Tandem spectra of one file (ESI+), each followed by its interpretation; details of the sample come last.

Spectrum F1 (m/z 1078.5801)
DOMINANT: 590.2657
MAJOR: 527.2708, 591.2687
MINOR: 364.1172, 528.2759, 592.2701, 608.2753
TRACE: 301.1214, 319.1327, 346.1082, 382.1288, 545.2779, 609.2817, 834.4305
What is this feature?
Fragments: 834.4305 C36H68NO20+, 608.2753 C23H46NO17+, 364.1172 C21H18NO5+. Tentative composition C52H88NO22+. Some main peaks are unassigned, so the spectrum may be mixed. Observed at 2.3 min.

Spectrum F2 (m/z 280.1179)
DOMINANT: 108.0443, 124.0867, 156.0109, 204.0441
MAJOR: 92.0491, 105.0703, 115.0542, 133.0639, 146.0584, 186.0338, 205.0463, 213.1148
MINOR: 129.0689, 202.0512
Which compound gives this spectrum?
By mass alone: 129.0689 C10H9+, 124.0867 C6H10N3+, 115.0542 C9H7+, 108.0443 C6H6NO+, 92.0491 C6H6N+. Observed at 2.4 min.

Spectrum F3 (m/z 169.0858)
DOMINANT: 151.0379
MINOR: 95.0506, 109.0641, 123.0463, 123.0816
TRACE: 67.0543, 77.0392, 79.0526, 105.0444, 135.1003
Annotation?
Ion C9H13O3+, likely [M+H]+ of C9H12O3; structure open. Some main peaks are unassigned, so the spectrum may be mixed. Observed at 2.6 min.

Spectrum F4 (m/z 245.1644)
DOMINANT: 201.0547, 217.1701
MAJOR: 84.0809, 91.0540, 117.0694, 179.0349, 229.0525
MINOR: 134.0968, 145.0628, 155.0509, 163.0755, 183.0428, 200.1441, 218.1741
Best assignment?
Tentatively Verruculotoxin, OC1=NC(Cc2ccccc2)CN2CCCCC12 (C15H20N2O, [M+H]+). Likely class: Carboxylic acids and derivatives. (p = 0.52). Observed at 2.7 min.
Ranked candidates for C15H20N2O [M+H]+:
0.52 Verruculotoxin, OC1=NC(Cc2ccccc2)CN2CCCCC12
0.48 none of these

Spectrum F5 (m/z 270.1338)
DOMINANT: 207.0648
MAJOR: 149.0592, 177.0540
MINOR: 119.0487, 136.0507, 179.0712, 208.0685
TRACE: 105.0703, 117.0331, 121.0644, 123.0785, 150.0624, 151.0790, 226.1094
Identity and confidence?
Precursor loses C3H9NO2 to 179.0712. Tentative composition C13H20NO5+. (p = 0.81). Observed at 2.8 min.

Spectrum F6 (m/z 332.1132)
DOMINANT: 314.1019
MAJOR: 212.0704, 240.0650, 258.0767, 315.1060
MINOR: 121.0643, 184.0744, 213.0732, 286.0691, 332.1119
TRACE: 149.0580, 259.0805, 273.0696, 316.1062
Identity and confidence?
Precursor loses H2O to 314.1019. Tentative composition C17H18NO6+. (p = 0.83). Observed at 2.8 min.

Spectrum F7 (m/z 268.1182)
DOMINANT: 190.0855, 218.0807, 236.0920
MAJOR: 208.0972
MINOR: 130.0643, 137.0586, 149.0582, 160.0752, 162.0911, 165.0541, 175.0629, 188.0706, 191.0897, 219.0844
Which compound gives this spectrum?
Precursor loses CH4O to 236.0920, C2H4O2 to 208.0972. Ion C13H18NO5+, likely [M+H]+ of C13H17NO5; structure open. (p = 0.82). Observed at 2.8 min.

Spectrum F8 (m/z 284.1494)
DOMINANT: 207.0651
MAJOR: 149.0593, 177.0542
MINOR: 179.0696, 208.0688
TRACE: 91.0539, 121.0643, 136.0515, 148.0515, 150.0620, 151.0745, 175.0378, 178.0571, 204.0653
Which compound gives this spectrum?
Peaks explained: 207.0651 C11H11O4+, 179.0696 C10H11O3+, 149.0593 C9H9O2+. Tentative composition C14H22NO5+. (p = 0.65). Observed at 2.9 min.

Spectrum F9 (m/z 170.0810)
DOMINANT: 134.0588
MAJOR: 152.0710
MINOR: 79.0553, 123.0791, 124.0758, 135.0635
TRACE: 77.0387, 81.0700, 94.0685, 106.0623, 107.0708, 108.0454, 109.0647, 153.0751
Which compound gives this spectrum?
Precursor loses H2O to 152.0710, 2 H2O to 134.0588, CH2O2 to 124.0758. Tentative composition C8H12NO3+. Possibly formed in the source. (p = 0.59). Observed at 2.9 min.

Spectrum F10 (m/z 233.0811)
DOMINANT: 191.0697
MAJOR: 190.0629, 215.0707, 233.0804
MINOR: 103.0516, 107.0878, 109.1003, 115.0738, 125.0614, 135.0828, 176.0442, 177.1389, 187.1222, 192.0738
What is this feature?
Precursor loses H2O to 215.0707, C2H2O to 191.0697. Ion C13H13O4+, likely [M+H]+ of C13H12O4; structure open. Likely class: Benzopyrans. A better scan would help confirm this. (p = 0.91). Observed at 3.0 min.
Ranked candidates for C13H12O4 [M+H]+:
0.20 Aloesone, CC(=O)Cc1cc(=O)c2c(C)cc(O)cc2o1
0.06 2-acetonyl-5-hydroxy-7-methyl chromone, CC(=O)Cc1cc(=O)c2c(O)cc(C)cc2o1
0.74 none of these

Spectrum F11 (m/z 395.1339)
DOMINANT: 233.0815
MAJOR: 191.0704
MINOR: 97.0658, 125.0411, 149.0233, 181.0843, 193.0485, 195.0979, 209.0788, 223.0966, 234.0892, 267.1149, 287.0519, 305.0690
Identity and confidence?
Precursor loses C6H10O5 to 233.0815. Observed at 3.0 min.

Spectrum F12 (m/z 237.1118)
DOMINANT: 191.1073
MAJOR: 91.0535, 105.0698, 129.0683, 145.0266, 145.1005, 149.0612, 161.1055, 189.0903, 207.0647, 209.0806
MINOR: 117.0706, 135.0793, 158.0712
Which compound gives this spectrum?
Precursor loses C2H4 to 209.0806, C5H8O4 to 105.0698, C6H10O4 to 91.0535. Composition C13H17O4+; not identified further. (p = 0.97). Observed at 3.1 min.
Ranked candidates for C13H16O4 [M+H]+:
0.07 CC1(C)CCC(=O)C2=C1C(=O)C(CC(=O)O)C2
0.05 Cc1oc2c(c1CC(=O)O)C(=O)CC(C)(C)C2
0.04 CC(C(=O)O)C1=C2CCC(=O)C2(C)CCC1=O
0.84 none of these

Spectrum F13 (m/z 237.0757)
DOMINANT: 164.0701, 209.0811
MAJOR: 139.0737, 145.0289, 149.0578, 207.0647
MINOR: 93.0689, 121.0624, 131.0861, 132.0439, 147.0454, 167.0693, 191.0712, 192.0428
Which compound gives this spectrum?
Precursor loses CO to 209.0811, CH2O to 207.0647. Tentative composition C12H13O5+. Observed at 3.2 min.

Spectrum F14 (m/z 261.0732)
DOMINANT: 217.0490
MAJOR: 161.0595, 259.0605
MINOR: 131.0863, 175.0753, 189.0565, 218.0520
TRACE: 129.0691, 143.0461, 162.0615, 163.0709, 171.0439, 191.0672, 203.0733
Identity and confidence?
Main product ions: 175.0753 C11H11O2+, 171.0439 C11H7O2+, 161.0595 C10H9O2+, 143.0461 C8H8NaO+, 129.0691 C10H9+. Tentative composition C12H14NaO5+. Observed at 3.4 min.

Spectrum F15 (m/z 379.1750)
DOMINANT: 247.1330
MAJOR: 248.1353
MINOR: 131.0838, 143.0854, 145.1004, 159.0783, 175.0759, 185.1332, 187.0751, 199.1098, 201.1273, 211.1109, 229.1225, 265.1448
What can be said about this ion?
Precursor loses C5H8O4 to 247.1330. Ion C20H27O7+, likely [M+H]+ of C20H26O7; structure open. Likely class: Prenol lipids. (p = 0.77). Observed at 3.4 min.

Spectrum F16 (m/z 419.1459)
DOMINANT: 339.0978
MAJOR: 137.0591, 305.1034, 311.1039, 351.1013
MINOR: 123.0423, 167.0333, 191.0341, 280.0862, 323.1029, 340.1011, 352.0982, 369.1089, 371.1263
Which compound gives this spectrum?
Tentative composition C23H24NaO6+. (p = 0.68). Observed at 3.5 min.
Ranked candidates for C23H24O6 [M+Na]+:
0.26 Dihydrorotenone, COc1cc2c(cc1OC)C1C(=O)c3ccc4c(c3OC1CO2)CC(C(C)C)O4
0.05 COc1ccc(-c2c(C)c3ccc(OC(=O)C(C)(C)C)cc3oc2=O)cc1OC
0.04 COc1ccc(-c2c(C)c3cc(OC(=O)C(C)(C)C)ccc3oc2=O)cc1OC
0.65 none of these

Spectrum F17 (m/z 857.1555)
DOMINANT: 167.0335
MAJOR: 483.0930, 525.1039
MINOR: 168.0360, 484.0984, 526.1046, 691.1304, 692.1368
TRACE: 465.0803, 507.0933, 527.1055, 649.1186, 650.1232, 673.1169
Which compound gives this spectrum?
Tentative composition C42H33O20+. (p = 0.55). Observed at 3.6 min.

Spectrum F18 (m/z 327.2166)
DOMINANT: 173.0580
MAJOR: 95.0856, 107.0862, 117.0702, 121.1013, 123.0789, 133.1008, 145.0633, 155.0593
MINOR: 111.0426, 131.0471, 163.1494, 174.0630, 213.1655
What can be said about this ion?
Composition C18H31O5+; not identified further. A better scan would help confirm this. Observed at 3.6 min.

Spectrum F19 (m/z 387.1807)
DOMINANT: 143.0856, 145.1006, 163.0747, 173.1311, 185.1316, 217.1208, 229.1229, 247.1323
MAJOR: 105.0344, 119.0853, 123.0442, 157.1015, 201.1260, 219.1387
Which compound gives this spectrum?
Ion C22H27O6+, likely [M+H]+ of C22H26O6; structure open. (p = 0.80). Observed at 3.6 min.
Ranked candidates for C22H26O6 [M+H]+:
0.14 CC1(CO)CCCC2(C)C1C(OC(=O)c1ccccc1)C=C1C(=O)OCC12O
0.04 CC1(C)C=CC2OC(=O)C3(O1)C(C)(O)CCC(OC(=O)c1ccccc1)C23C
0.82 none of these

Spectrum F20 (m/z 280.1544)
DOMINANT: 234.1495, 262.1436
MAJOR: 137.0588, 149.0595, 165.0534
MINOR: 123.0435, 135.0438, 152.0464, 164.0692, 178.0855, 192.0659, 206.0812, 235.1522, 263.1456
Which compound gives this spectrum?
Precursor loses H2O to 262.1436, CH2O2 to 234.1495. Composition C15H22NO4+; not identified further. (p = 0.99). Observed at 3.6 min.

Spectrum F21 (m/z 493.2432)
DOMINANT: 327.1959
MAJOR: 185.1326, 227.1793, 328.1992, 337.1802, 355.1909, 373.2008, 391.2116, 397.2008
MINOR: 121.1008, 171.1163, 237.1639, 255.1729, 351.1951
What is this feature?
Main product ions: 373.2008 C22H29O5+, 185.1326 C14H17+. Ion C26H37O9+, likely [M+H]+ of C26H36O9; structure open. (p = 0.94). Observed at 3.7 min.

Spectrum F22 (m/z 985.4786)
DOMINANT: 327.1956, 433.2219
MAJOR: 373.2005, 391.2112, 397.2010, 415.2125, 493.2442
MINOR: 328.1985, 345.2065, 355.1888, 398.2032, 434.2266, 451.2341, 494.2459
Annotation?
Tentative composition C52H73O18+. (p = 0.68). Observed at 3.7 min.

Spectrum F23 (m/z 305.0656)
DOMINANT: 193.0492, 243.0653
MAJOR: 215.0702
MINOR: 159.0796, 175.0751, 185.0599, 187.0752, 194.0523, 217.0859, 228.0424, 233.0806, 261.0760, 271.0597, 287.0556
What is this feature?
Precursor loses CO2 to 261.0760. Fragments: 243.0653 C14H11O4+, 193.0492 C10H9O4+. Ion C15H13O7+, likely [M+H]+ of C15H12O7; structure open. (p = 0.84). Observed at 3.7 min.
Ranked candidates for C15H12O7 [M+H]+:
0.13 COc1cc(OC)c2c(c1)C(=O)OC2c1coc(C(=O)O)c1 (in silico)
0.07 COc1cc(O)c2c(c1)C1=CC(=O)C(C(=O)O)C1(C)OC2=O
0.80 none of these

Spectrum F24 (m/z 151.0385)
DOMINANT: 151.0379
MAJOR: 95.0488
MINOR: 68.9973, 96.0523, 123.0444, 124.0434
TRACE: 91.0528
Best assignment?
Fragments: 95.0488 C6H7O+, 68.9973 C3HO2+. Tentative composition C8H7O3+. (p = 0.53). Observed at 3.7 min.

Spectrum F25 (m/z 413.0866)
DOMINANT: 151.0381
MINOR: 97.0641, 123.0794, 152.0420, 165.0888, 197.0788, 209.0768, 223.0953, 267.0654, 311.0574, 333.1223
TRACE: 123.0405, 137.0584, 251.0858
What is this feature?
Assigned ions: 267.0654 C16H11O4+, 151.0381 C8H7O3+, 137.0584 C8H9O2+, 97.0641 C6H9O+. Ion C21H17O9+, likely [M+H]+ of C21H16O9; structure open. (p = 0.82). Observed at 3.7 min.
Ranked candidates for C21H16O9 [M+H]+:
0.43 Mitorubrinic acid, Cc1cc(O)cc(O)c1C(=O)OC1(C)C(=O)C=C2C=C(C=CC(=O)O)OC=C2C1=O
0.57 none of these

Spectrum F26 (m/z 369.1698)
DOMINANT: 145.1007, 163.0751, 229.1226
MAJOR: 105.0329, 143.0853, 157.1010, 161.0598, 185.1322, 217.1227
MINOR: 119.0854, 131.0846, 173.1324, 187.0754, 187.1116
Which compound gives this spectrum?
Fragment formulas: 163.0751 C10H11O2+, 157.1010 C12H13+, 145.1007 C11H13+, 143.0853 C11H11+. Composition C22H25O5+; not identified further. (p = 0.97). Observed at 3.9 min.
Ranked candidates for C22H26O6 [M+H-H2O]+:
0.30 CC1(CO)CCCC2(C)C1C(OC(=O)c1ccccc1)C=C1C(=O)OCC12O
0.70 none of these

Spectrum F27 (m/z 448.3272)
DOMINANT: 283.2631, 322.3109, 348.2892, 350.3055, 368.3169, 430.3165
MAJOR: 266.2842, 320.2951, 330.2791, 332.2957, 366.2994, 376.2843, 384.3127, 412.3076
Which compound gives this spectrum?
Precursor loses H2O to 430.3165. Ion C23H46NO7+, likely [M+H]+ of C23H45NO7; structure open. (p = 0.81). Observed at 3.9 min.

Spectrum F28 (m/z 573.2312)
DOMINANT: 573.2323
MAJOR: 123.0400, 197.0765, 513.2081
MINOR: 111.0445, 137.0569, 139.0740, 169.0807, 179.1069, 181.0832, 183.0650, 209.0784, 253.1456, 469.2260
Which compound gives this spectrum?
Precursor loses C2H4O2 to 513.2081. Observed at 3.9 min.

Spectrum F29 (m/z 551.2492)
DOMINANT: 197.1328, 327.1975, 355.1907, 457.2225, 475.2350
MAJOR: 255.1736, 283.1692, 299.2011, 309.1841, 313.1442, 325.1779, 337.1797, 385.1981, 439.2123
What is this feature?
Main product ions: 355.1907 C22H27O4+, 337.1797 C22H25O3+, 325.1779 C21H25O3+, 309.1841 C21H25O2+, 283.1692 C19H23O2+, 197.1328 C15H17+. Tentative composition C28H39O11+. (p = 0.83). Observed at 4.0 min.

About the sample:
Species: Curreya grandicipis
Mass spectrometer: impact HD
Preparation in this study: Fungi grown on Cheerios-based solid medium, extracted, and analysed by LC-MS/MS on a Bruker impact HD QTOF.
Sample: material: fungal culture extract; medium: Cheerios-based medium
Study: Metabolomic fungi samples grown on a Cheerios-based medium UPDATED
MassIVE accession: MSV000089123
